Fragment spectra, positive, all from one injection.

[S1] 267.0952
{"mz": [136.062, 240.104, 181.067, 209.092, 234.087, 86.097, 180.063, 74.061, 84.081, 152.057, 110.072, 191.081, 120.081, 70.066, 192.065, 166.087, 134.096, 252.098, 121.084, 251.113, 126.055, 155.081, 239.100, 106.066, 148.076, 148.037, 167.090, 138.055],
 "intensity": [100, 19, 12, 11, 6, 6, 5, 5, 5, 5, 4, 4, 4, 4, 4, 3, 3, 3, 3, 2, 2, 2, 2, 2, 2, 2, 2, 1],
 "label": ["", "", "", "C10H13N2O3+ (H3NaO2 lost)", "", "C5H12N+", "C7H11NNaO3+ (C3H5NO2 lost)", "C3H8NO+", "C5H10N+", "", "", "C10H11N2O2+ (H5NaO3 lost)", "C8H10N+", "", "", "", "", "", "", "", "", "", "", "", "", "", "", ""]}
Interpretation: Ion C10H16N2NaO5+, likely [M+Na]+ of C10H16N2O5; structure open. Class: Carboxylic acids and derivatives. Another ion of the same compound would help confirm this. tR 6.9 min.

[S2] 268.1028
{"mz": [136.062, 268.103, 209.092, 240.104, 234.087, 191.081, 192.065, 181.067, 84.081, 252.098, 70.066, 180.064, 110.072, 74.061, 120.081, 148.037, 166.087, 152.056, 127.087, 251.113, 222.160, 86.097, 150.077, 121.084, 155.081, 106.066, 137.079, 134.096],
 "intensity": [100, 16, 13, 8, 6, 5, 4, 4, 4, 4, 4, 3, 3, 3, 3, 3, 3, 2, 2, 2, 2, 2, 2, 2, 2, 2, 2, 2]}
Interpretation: Precursor loses C5H8O4 to 136.062. Fragments with one fitting formula: 136.062 C5H6N5+. Possible markers: 136.062 (protonated adenine). No confident formula. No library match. tR 7.0 min.

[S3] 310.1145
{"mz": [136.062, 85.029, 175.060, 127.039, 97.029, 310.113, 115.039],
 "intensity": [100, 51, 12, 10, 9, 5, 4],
 "label": ["C5H6N5+", "C4H5O2+", "C7H11O5+", "C6H7O3+", "C5H5O2+", "C12H16N5O5+ (precursor)", ""]}
Interpretation: [M+H]+ of C12H15N5O5; a weak lead is CC(=O)OC1C(CO)OC(n2cnc3c(N)ncnc32)C1O or something close to it. Class: Purine nucleosides. tR 6.9 min.
Structure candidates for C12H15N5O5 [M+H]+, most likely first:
0.24 CC(=O)OC1C(O)C(CO)OC1n1cnc2c(N)ncnc21
0.16 CC(=O)OC1C(CO)OC(n2cnc3c(N)ncnc32)C1O
0.60 other

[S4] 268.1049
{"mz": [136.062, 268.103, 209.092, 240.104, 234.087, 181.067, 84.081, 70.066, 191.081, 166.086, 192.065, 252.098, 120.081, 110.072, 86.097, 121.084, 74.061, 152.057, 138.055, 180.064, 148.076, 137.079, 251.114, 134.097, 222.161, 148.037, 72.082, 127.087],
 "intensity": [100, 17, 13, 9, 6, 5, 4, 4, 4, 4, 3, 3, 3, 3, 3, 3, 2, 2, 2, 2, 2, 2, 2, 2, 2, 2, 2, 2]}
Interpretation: Precursor loses C5H8O4 to 136.062. Fragments with one fitting formula: 136.062 C5H6N5+. Possible markers: 136.062 (protonated adenine). Ranked ion formulas (unconfirmed): C10H14N5O4+, score 0.20. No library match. tR 7.0 min.

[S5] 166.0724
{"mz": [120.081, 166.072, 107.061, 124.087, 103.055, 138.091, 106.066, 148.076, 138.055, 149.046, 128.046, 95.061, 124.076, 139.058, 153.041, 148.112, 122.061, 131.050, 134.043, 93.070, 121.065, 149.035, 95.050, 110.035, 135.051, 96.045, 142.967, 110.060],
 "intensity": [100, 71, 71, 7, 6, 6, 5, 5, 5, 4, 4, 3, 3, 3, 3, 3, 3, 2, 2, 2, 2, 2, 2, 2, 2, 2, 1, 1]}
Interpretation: Best ion formula, uncertain: C6H8N5O+. tR 6.8 min.

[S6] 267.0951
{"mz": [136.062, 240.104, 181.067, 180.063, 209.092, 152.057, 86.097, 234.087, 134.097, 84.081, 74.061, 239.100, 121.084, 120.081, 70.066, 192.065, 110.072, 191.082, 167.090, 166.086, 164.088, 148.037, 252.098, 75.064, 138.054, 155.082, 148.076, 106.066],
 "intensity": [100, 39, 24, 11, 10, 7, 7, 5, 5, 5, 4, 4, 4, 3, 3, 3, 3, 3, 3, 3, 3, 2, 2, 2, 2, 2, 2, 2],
 "label": ["", "", "", "C7H11NNaO3+ (C3H5NO2 lost)", "C10H13N2O3+ (H3NaO2 lost)", "", "C5H12N+", "", "C9H12N+", "C5H10N+", "C3H8NO+", "C9H16N2NaO4+ (CO lost)", "", "", "", "", "", "", "", "", "", "", "", "", "", "", "", ""]}
Interpretation: Ion C10H16N2NaO5+, likely [M+Na]+ of C10H16N2O5; structure open. Class: Carboxylic acids and derivatives. Another ion of the same compound would help confirm this. tR 6.8 min.

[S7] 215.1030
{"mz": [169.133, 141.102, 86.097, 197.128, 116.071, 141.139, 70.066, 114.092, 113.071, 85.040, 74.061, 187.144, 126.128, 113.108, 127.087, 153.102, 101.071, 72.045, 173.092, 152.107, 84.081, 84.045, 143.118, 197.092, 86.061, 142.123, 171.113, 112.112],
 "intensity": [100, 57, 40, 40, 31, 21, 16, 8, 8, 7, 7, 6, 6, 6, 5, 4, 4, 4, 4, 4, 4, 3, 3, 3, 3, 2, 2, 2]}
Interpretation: Ion C9H15N2O4+, likely [M+H]+ of C9H14N2O4; structure open. tR 6.8 min.

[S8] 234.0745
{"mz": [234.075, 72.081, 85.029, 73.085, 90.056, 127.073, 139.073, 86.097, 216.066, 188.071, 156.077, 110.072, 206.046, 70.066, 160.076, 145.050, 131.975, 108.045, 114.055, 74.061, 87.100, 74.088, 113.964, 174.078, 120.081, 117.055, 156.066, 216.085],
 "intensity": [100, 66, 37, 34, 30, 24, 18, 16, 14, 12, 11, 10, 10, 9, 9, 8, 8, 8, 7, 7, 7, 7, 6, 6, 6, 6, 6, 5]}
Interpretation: Fragments with one fitting formula: 156.077 C6H10N3O2+, 156.066 C7H10NO3+, 145.050 C6H9O4+, 120.081 C8H10N+, 117.055 C5H9O3+, 114.055 C5H8NO2+, 110.072 C5H8N3+, 108.045 C6H6NO+, 90.056 C3H8NO2+, 85.029 C4H5O2+, 74.061 C3H8NO+, 72.081 C4H10N+, 70.066 C4H8N+. Possible markers: 110.072 (histidine immonium). No confident formula. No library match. tR 6.8 min.

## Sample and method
Species: Streptomyces scabies
Acquired on: Q Exactive
Extract: methanol
Medium: MYM
Genotype: knockout
Project: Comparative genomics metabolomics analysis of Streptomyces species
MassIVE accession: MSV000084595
